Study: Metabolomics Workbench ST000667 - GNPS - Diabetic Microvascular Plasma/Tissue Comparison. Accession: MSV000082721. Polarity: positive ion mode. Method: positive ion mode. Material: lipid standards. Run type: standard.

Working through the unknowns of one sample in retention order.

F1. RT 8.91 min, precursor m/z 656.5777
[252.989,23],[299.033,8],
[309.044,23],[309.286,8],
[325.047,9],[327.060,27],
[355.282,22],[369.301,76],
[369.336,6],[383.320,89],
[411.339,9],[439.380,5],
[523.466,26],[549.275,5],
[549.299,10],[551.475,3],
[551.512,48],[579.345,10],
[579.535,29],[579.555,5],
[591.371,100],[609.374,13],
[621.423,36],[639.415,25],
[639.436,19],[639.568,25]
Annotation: Tentative composition C39H78NO6+.

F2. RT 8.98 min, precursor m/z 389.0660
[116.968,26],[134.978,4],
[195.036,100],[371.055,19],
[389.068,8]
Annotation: The ion at 195.036 would be the monomer if this is a proton-bound dimer. Neutral losses: H2O to 371.055. Candidate ion formulas, none certain: C13H18N4O6PS+ 0.09.

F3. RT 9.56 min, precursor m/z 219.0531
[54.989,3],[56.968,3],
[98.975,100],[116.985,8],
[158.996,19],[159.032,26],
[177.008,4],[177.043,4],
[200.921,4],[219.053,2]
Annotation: Reads as metal adduct ion. Estimated probability 0.60.

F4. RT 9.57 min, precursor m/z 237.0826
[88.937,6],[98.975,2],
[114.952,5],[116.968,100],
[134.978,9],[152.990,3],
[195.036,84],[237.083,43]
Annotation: Probably not a sample metabolite as such: calcium adduct ion, CaC8H21O3S+. Estimated probability 0.93.

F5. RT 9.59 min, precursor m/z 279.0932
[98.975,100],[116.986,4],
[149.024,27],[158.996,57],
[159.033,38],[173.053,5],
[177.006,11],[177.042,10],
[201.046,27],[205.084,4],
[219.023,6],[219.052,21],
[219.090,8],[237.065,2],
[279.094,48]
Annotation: Reads as metal adduct ion. Estimated probability 0.56.

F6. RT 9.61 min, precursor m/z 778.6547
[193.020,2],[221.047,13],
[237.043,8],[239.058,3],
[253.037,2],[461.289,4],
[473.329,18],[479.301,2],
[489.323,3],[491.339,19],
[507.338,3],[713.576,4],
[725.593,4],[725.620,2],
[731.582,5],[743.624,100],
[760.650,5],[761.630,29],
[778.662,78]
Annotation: Neutral losses: NH3 to 761.630, H2O + NH3 to 743.624.

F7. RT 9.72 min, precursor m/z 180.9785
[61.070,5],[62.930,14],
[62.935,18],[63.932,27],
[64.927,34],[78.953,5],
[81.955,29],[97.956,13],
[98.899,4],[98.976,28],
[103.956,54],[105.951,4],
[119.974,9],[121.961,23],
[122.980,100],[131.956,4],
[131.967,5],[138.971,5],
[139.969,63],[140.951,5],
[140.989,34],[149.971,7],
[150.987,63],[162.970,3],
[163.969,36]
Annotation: Reads as inorganic or metal-containing ion. Estimated probability 0.80.

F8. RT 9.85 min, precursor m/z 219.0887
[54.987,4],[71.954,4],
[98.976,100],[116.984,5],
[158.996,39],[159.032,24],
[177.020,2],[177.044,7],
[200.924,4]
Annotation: Reads as metal adduct ion. Estimated probability 0.71.

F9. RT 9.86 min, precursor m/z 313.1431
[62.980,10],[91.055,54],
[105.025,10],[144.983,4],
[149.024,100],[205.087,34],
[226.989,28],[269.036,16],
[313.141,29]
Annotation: [M+H]+ of C19H20O4; probably Benzyl butyl phthalate, CCCCOC(=O)c1ccccc1C(=O)OCc1ccccc1 or a near isomer. Class: Benzene and substituted derivatives. Estimated probability 0.78.
Candidates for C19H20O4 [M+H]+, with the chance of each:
Benzyl butyl phthalate, CCCCOC(=O)c1ccccc1C(=O)OCc1ccccc1, p=43%
not listed, p=57%
Peak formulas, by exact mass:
91.055 = C7H7+
149.024 = C8H5O3+
205.087 = C12H13O3+
313.141 = C19H21O4+ (precursor)

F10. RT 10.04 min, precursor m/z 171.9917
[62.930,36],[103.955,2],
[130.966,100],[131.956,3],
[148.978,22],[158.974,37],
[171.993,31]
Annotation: Reads as inorganic or metal-containing ion. Estimated probability 0.80.

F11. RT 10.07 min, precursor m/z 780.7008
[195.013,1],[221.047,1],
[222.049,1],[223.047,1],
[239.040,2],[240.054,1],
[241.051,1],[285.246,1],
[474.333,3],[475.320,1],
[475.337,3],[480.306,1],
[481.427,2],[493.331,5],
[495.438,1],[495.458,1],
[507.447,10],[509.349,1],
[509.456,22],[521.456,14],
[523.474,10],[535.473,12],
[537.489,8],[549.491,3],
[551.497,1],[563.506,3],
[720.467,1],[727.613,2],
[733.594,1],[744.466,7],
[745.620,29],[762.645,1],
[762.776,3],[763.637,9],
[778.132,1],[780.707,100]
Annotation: The ion is C48H94NO6+. Estimated probability 1.00.
Peak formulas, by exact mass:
481.427 = C30H57O4+
495.438 = C31H59O4+
507.447 = C32H59O4+
509.456 = C32H61O4+
521.456 = C33H61O4+
523.474 = C33H63O4+
535.473 = C34H63O4+
537.489 = C34H65O4+
549.491 = C35H65O4+
563.506 = C36H67O4+
780.707 = C48H94NO6+ (precursor)

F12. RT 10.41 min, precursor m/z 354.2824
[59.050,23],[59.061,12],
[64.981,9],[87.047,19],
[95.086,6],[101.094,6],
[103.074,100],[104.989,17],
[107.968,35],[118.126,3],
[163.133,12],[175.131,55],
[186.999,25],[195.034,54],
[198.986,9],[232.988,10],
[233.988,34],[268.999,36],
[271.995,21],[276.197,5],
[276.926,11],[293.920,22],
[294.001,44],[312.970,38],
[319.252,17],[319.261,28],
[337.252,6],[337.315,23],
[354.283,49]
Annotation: Fragments with one fitting formula: 95.086 C7H11+, 59.061 C2H7N2+, 59.050 C3H7O+.

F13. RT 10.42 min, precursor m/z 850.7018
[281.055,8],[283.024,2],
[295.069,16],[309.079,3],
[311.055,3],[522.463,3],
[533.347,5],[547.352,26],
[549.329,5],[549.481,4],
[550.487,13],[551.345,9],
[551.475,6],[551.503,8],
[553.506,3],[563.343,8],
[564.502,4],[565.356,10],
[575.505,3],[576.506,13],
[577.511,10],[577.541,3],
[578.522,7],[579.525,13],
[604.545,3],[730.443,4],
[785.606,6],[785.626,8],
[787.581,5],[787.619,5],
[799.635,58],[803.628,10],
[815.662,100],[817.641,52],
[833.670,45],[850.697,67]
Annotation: Neutral losses: NH3 to 833.670, H2O + NH3 to 815.662.

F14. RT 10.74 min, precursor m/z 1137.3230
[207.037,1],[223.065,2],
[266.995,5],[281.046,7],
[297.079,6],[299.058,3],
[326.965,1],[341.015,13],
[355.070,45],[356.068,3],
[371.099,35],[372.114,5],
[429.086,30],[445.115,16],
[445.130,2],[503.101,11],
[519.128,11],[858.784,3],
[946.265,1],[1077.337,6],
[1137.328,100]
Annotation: Reads as siloxane background ion. Estimated probability 0.95.

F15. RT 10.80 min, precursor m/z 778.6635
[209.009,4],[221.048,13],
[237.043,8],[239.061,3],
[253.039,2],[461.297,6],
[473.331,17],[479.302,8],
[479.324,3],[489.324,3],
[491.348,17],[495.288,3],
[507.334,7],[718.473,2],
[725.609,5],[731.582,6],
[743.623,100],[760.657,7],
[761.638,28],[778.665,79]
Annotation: Neutral losses: NH3 to 761.638, H2O + NH3 to 743.623.

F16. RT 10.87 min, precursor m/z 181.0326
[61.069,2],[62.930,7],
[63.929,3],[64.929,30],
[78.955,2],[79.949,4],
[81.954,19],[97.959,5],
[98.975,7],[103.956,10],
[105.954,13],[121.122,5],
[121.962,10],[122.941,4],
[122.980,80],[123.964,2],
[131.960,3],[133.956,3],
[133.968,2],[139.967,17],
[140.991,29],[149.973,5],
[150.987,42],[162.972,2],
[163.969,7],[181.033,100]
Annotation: Reads as inorganic or metal-containing ion. Estimated probability 0.80.
